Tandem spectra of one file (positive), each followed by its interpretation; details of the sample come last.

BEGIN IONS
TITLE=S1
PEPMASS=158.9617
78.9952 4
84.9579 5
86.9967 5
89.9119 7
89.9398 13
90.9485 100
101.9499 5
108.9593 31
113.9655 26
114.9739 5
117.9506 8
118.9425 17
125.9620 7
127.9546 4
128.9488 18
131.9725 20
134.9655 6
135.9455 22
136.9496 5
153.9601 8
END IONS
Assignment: Likely inorganic or metal-containing ion. (p = 0.80). Observed at 422 s.

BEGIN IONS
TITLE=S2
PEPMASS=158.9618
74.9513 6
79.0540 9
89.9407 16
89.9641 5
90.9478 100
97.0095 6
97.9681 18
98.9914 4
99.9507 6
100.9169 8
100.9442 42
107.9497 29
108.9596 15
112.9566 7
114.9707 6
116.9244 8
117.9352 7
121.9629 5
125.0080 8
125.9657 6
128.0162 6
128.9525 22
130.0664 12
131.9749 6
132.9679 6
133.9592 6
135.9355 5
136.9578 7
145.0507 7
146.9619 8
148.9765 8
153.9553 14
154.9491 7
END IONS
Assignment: Likely inorganic or metal-containing ion. (p = 0.80). Observed at 421 s.

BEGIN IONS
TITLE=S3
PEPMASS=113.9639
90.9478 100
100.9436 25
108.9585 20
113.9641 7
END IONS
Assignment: Likely inorganic or metal-containing ion. (p = 0.80). Observed at 422 s.

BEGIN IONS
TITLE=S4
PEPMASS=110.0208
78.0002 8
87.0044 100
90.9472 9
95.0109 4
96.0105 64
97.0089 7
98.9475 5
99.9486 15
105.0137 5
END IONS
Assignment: Likely magnesium adduct ion: MgC2H4N3O+. This scan alone may not settle the call. (p = 0.90). Observed at 420 s.

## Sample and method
Species: Mus musculus
Mass spectrometer: maXis
Study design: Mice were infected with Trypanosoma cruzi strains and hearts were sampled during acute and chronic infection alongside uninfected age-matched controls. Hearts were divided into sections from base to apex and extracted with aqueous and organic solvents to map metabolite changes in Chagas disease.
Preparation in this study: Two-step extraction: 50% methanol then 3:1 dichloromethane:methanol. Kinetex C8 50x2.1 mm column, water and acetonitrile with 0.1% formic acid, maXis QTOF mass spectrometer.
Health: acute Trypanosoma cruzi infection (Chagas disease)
Material: heart tissue
Title: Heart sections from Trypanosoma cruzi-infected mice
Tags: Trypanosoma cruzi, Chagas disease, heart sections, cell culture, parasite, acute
